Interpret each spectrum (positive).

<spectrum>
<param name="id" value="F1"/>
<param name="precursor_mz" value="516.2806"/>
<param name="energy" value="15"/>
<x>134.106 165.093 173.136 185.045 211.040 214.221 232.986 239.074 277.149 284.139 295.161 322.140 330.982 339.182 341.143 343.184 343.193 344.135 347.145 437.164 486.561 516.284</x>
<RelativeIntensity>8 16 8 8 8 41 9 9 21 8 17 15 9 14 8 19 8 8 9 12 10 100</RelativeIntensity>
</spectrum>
Formula: undetermined. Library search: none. It comes off at 6.1 min.

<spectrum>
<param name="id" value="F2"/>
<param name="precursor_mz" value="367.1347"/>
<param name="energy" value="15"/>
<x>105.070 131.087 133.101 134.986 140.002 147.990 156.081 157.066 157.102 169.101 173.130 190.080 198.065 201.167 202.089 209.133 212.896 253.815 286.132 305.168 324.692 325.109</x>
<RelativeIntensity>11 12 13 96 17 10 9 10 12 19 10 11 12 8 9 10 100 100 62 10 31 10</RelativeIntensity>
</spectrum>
By mass alone: 169.101 C13H13+, 157.102 C12H13+, 156.081 C11H10N+, 133.101 C10H13+, 131.087 C10H11+, 105.070 C8H9+. Formula: undetermined. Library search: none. It comes off at 6.8 min.

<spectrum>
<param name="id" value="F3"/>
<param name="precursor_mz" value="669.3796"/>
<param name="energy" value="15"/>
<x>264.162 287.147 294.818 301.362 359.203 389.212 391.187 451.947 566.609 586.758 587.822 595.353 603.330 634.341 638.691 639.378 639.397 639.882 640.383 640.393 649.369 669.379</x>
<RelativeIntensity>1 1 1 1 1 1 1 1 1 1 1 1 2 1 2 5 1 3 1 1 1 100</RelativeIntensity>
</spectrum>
Neutral losses: H2O + NH3 to 634.341. Formula: undetermined. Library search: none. It comes off at 8.9 min.

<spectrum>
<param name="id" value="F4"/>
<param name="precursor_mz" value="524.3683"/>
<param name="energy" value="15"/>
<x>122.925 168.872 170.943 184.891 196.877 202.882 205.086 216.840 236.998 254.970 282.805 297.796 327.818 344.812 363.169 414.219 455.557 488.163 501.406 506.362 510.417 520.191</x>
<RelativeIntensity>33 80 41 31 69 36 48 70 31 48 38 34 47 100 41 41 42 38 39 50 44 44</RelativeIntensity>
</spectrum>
Ion formula C26H55NO7P+; adduct and structure open. A better scan would help confirm this. Some main peaks are unassigned, so the spectrum may be mixed. It comes off at 9.4 min.

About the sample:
Instrument: Waters SYNAPT G2-S
